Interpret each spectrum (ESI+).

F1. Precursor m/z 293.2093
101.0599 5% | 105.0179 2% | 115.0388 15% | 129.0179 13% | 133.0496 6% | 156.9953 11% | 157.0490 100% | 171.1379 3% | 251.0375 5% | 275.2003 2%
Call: The ion is C18H29O3+. A better scan would help confirm this. Some main peaks are unassigned, so the spectrum may be mixed. tR 8.9 min.

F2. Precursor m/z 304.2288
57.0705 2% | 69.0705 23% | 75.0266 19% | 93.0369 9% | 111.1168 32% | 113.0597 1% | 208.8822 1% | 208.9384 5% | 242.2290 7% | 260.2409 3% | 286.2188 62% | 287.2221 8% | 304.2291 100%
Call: Ranked ion formulas (unconfirmed): C16H34NO2S+, score 0.37. Precursor loses H2O to 286.2188. Low-mass fragments fit 111.1168 C8H15+, 69.0705 C5H9+. tR 8.9 min.

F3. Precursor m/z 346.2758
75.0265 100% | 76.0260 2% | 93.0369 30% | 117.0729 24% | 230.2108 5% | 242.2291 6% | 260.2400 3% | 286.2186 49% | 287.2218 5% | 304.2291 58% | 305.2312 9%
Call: Ranked ion formulas (unconfirmed): C19H40NO2S+, score 0.21. Precursor loses C3H6 to 304.2291. tR 8.9 min.

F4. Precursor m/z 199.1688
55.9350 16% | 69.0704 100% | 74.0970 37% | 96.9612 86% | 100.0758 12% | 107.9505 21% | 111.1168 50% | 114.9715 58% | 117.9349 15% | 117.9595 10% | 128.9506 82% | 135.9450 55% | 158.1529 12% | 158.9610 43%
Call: Likely formula C12H22O2 ([M+H]+, ion C12H23O2+). Some main peaks are unassigned, so the spectrum may be mixed. tR 9.0 min.

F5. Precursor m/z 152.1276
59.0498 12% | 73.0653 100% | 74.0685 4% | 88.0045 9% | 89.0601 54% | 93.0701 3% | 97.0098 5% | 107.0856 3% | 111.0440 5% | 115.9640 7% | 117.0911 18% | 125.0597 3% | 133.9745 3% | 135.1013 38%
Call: Tentatively 2-(2-Ethoxyethoxy)ethanol, CCOCCOCCO (C6H14O3, [M+NH4]+). Class: Organooxygen compounds. Confidence 0.64. tR 9.0 min.
Peak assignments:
- 59.0498 = C3H7O+ (C3H11NO2 lost)
- 73.0653 = C4H9O+ (C2H9NO2 lost)
- 89.0601 = C4H9O2+ (C2H9NO lost)
- 117.0911 = C6H13O2+ (H2O + NH3 lost)
- 135.1013 = C6H15O3+ (NH3 lost)
Ranked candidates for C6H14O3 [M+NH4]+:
- 2-(2-Ethoxyethoxy)ethanol, CCOCCOCCO: 0.64
- not listed: 0.36

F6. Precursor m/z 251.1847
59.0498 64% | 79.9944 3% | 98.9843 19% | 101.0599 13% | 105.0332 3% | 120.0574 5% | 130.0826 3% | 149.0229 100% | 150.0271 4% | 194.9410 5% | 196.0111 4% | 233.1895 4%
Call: Low-mass fragments fit 59.0498 C3H7O+. tR 9.0 min.

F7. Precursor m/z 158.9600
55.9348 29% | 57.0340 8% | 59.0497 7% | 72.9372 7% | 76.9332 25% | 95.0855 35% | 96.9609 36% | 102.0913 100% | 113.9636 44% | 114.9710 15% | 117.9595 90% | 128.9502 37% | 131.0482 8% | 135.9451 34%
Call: Likely inorganic or metal-containing ion. Confidence 0.80. tR 9.0 min.

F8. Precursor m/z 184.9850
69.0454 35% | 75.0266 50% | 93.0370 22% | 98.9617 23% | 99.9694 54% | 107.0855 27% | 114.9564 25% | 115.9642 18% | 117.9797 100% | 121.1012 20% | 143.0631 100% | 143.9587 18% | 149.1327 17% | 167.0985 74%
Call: No confident match or formula. tR 9.0 min.

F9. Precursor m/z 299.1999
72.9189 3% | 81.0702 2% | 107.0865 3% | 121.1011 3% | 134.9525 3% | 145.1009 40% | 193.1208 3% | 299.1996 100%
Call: Ion formula probably C20H27O2+. Confidence 0.89. tR 9.0 min.
Peak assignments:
- 81.0702 = C6H9+
- 121.1011 = C9H13+ (C11H14O2 lost)
- 145.1009 = C11H13+ (C9H14O2 lost)
- 299.1996 = C20H27O2+ precursor
Ranked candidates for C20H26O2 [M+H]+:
- CC12CCC=C=C1CCC1C2C=CC2(C)C(C(=O)O)CCC12: 0.12
- not listed: 0.88

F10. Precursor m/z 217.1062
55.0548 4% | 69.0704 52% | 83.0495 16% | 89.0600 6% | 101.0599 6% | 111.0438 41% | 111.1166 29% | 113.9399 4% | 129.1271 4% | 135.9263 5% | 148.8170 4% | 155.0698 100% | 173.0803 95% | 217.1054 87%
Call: Tentatively Lactone G (AA-DEG), O=C1CCCCC(=O)OCCOCCO1 (C10H16O5, [M+H]+). Confidence 0.67. tR 9.1 min.
Peak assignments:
- 69.0704 = C5H9+ (C5H8O5 lost)
- 83.0495 = C5H7O+ (C5H10O4 lost)
- 89.0600 = C4H9O2+ (C6H8O3 lost)
- 101.0599 = C5H9O2+ (C5H8O3 lost)
- 111.0438 = C6H7O2+ (C4H10O3 lost)
- 111.1166 = C8H15+ (C2H2O5 lost)
- 129.1271 = C8H17O+ (C2O4 lost)
- 155.0698 = C8H11O3+ (C2H6O2 lost)
- 173.0803 = C8H13O4+ (C2H4O lost)
- 217.1054 = C10H17O5+ precursor
Ranked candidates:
- Lactone G (AA-DEG), O=C1CCCCC(=O)OCCOCCO1 as [M+H]+: 0.67
- bis(2-hydroxyethyl) hexanedioate, O=C(CCCCC(=O)OCCO)OCCO as [M+H-H2O]+: 0.07
- 6-[2-(2-hydroxyethoxy)ethoxy]-6-oxohexanoic acid, O=C(O)CCCCC(=O)OCCOCCO as [M+H-H2O]+: 0.06
- not listed: 0.20

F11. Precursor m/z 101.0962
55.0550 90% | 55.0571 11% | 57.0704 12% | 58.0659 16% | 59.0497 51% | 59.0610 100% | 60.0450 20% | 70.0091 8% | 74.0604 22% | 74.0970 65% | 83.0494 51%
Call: Likely formula C6H12O ([M+H]+, ion C6H13O+). tR 9.1 min.

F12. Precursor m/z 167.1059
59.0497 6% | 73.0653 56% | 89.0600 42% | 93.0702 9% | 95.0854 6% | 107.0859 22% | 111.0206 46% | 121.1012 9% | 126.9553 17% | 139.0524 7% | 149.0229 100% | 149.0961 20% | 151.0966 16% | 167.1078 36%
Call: The ion is C10H15O2+. tR 9.1 min.

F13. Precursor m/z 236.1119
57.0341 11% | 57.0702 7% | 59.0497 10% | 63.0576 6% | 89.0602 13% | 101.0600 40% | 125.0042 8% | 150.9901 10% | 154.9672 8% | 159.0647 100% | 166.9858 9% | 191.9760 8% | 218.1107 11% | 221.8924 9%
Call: [M+NH4]+ of C9H14O6, probably triacetin, CC(=O)OCC(COC(C)=O)OC(C)=O. Class: Carboxylic acids and derivatives. Confidence 0.72. tR 9.1 min.
Peak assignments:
- 57.0341 = C3H5O+ (C6H13NO5 lost)
- 57.0702 = C4H9+ (C5H9NO6 lost)
- 59.0497 = C3H7O+ (C6H11NO5 lost)
- 89.0602 = C4H9O2+ (C5H9NO4 lost)
- 101.0600 = C5H9O2+ (C4H9NO4 lost)
- 159.0647 = C7H11O4+ (C2H7NO2 lost)
Ranked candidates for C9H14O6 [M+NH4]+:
- triacetin, CC(=O)OCC(COC(C)=O)OC(C)=O: 0.72
- 1,1-diacetyloxypropan-2-yl acetate, CC(=O)OC(C)C(OC(C)=O)OC(C)=O: 0.06
- not listed: 0.22

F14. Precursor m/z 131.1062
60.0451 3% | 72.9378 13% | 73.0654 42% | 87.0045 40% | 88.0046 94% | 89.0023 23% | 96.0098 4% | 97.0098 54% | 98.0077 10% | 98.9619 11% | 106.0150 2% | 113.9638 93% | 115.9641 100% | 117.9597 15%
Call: Likely formula C7H14O2 ([M+H]+, ion C7H15O2+). Some main peaks are unassigned, so the spectrum may be mixed. tR 9.1 min.

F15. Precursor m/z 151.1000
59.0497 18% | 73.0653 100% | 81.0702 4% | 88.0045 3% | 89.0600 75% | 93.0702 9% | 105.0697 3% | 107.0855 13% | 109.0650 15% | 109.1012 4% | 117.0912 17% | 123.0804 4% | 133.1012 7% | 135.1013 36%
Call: Low-mass fragments fit 109.0650 C7H9O+, 107.0855 C8H11+, 93.0702 C7H9+. tR 9.1 min.

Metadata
Organisms in the study include: Bacteria, Fungi
MS platform: Q Exactive Plus
Preparation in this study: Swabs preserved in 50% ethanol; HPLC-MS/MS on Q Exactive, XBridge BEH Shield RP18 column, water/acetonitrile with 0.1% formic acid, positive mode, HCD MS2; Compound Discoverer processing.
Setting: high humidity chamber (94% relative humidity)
Material: building material coupon swab
Data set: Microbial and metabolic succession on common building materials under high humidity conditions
